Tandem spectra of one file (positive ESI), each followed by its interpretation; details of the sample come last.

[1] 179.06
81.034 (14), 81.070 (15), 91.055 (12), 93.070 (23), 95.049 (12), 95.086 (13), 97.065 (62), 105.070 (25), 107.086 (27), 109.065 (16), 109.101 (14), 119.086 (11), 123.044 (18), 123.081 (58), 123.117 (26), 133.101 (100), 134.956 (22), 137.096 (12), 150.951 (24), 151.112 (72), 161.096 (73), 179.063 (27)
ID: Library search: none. Formula: undetermined. Low-mass fragments fit 97.065 C6H9O+. Retention 317 s.

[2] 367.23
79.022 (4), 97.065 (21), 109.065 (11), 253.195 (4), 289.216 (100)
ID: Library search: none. Formula: undetermined. Low-mass fragments fit 109.065 C7H9O+, 97.065 C6H9O+. Retention 318 s.

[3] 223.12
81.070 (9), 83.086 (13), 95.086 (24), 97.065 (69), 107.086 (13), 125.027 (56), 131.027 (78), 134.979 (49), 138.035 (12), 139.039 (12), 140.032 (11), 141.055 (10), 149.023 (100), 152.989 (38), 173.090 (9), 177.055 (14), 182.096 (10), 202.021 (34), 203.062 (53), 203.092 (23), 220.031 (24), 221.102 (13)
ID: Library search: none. Formula: undetermined. Low-mass fragments fit 107.086 C8H11+, 95.086 C7H11+, 83.086 C6H11+, 81.070 C6H9+. Retention 318 s.

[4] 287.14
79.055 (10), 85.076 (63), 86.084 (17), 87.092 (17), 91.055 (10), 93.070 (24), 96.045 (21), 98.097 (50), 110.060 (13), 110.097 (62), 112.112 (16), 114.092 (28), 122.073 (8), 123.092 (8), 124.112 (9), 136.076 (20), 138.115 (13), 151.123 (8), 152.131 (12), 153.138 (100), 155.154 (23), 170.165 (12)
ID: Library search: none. Formula: undetermined. Low-mass fragments fit 151.123 C9H15N2+, 124.112 C8H14N+, 123.092 C7H11N2+, 114.092 C6H12NO+, 112.112 C7H14N+, 110.097 C7H12N+, 110.060 C6H8NO+, 98.097 C6H12N+, 96.045 C5H6NO+, 93.070 C7H9+, 91.055 C7H7+, 87.092 C4H11N2+, 85.076 C4H9N2+, 79.055 C6H7+. Retention 319 s.

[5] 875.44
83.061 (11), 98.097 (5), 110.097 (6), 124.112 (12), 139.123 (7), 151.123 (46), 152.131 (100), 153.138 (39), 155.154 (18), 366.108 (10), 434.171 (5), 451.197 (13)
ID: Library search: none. Formula: undetermined. Low-mass fragments fit 155.154 C9H19N2+, 153.138 C9H17N2+, 151.123 C9H15N2+, 139.123 C8H15N2+, 124.112 C8H14N+, 110.097 C7H12N+, 83.061 C4H7N2+. Retention 319 s.

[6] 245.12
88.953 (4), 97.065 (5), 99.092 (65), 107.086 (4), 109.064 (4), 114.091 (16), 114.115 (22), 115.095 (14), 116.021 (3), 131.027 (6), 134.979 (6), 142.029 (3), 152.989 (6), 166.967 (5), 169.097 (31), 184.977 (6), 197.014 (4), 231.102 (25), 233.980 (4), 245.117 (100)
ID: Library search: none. Formula: undetermined. Low-mass fragments fit 107.086 C8H11+, 97.065 C6H9O+. Retention 321 s.

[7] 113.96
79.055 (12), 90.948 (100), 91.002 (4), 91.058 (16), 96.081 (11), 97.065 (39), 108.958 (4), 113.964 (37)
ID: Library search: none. Formula: undetermined. Retention 322 s.

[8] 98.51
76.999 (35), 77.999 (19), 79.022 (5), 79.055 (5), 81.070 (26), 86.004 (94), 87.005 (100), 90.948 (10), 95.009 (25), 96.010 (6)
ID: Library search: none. Formula: undetermined. Retention 324 s.

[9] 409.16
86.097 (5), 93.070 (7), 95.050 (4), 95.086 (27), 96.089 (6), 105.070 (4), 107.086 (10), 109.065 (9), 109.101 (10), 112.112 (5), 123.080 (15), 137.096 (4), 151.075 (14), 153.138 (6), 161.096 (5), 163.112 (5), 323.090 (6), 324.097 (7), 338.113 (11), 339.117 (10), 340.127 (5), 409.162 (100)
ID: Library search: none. Formula: undetermined. Low-mass fragments fit 163.112 C11H15O+, 153.138 C9H17N2+, 137.096 C9H13O+, 123.080 C8H11O+, 112.112 C7H14N+, 109.101 C8H13+, 109.065 C7H9O+, 107.086 C8H11+, 105.070 C8H9+, 95.086 C7H11+, 95.050 C6H7O+, 93.070 C7H9+, 86.097 C5H12N+. Possible markers: 86.097 (leucine or isoleucine immonium). Retention 325 s.

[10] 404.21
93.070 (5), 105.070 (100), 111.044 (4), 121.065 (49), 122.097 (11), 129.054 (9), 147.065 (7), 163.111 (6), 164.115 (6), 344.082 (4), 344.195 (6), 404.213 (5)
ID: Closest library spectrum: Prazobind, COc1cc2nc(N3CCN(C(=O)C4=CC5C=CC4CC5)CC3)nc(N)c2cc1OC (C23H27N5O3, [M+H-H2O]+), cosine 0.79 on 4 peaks; too weak to name it. Formula: undetermined. Low-mass fragments fit 122.097 C8H12N+, 121.065 C8H9O+, 105.070 C8H9+, 93.070 C7H9+. Retention 325 s.

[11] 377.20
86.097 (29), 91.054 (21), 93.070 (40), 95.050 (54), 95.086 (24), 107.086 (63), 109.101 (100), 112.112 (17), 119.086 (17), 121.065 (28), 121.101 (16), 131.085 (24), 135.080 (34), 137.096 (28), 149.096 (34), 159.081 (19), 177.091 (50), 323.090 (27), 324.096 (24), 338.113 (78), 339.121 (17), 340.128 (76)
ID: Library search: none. Formula: undetermined. Low-mass fragments fit 149.096 C10H13O+, 131.085 C10H11+, 121.101 C9H13+, 121.065 C8H9O+, 119.086 C9H11+, 112.112 C7H14N+, 109.101 C8H13+, 107.086 C8H11+, 95.086 C7H11+, 95.050 C6H7O+, 93.070 C7H9+, 91.054 C7H7+, 86.097 C5H12N+. Possible markers: 91.054 (benzyl or tropylium), 86.097 (leucine or isoleucine immonium). Retention 326 s.

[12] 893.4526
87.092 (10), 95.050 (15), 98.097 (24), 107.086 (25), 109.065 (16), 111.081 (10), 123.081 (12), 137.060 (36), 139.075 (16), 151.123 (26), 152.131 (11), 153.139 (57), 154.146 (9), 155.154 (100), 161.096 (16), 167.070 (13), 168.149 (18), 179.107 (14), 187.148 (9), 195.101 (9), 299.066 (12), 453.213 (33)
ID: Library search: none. Formula: undetermined. Low-mass fragments fit 155.154 C9H19N2+, 153.139 C9H17N2+, 151.123 C9H15N2+, 123.081 C8H11O+, 111.081 C7H11O+, 109.065 C7H9O+, 107.086 C8H11+, 98.097 C6H12N+, 95.050 C6H7O+, 87.092 C4H11N2+. Retention 330 s.

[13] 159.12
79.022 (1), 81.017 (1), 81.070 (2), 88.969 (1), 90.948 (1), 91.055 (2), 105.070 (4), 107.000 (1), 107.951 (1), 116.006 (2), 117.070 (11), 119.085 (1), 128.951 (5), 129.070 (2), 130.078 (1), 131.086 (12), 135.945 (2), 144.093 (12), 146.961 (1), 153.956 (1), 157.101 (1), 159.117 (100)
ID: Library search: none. Formula: undetermined. Retention 330 s.

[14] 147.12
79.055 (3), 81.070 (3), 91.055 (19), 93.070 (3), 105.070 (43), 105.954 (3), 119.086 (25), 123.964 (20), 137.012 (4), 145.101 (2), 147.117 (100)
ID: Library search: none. Formula: undetermined. Retention 330 s.

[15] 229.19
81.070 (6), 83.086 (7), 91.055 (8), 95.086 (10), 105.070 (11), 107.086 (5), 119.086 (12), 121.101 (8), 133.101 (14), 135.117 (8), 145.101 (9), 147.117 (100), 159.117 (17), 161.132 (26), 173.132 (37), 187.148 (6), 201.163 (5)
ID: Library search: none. Formula: undetermined. Low-mass fragments fit 95.086 C7H11+, 83.086 C6H11+, 81.070 C6H9+. Retention 331 s.

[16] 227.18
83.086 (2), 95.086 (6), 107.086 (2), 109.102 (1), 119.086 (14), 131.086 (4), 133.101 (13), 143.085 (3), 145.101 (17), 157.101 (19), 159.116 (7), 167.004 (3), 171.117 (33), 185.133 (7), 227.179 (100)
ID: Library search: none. Formula: undetermined. Low-mass fragments fit 171.117 C13H15+, 159.116 C12H15+, 157.101 C12H13+, 145.101 C11H13+, 143.085 C11H11+, 133.101 C10H13+, 131.086 C10H11+, 119.086 C9H11+, 95.086 C7H11+, 83.086 C6H11+. Retention 332 s.

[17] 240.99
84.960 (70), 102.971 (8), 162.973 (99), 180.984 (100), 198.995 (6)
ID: Reads as inorganic or metal-containing ion. Retention 332 s.

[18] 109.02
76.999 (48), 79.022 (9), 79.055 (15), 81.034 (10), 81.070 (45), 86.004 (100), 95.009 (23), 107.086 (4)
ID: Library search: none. Formula: undetermined. Retention 333 s.

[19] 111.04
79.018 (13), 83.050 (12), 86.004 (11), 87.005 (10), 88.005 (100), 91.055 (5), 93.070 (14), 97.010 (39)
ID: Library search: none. Formula: undetermined. Retention 333 s.

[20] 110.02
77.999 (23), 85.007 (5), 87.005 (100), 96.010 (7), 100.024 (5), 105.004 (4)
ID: Likely magnesium adduct ion: MgC2H4N3O+. Retention 334 s.

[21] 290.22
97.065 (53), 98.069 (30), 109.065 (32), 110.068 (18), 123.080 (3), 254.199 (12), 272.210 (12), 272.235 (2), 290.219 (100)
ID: Ion formula probably C19H29O2+. The selected precursor is its M+1 isotope peak. Retention 335 s.

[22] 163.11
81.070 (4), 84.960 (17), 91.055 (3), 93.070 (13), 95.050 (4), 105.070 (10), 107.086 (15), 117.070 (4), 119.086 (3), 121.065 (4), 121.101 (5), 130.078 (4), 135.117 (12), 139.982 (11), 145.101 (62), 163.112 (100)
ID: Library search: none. Formula: undetermined. Low-mass fragments fit 145.101 C11H13+, 135.117 C10H15+, 121.101 C9H13+, 121.065 C8H9O+, 117.070 C9H9+, 107.086 C8H11+, 105.070 C8H9+, 93.070 C7H9+, 81.070 C6H9+. Retention 337 s.

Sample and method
MS platform: Q Exactive
Preparation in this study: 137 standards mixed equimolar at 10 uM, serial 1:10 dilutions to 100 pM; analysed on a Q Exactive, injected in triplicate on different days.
Sample metadata: method: Q Exactive; run type: standard; dose: 10 uM; material: mixture of 137 standard compounds
Dataset: 137 Standarts QE No Background
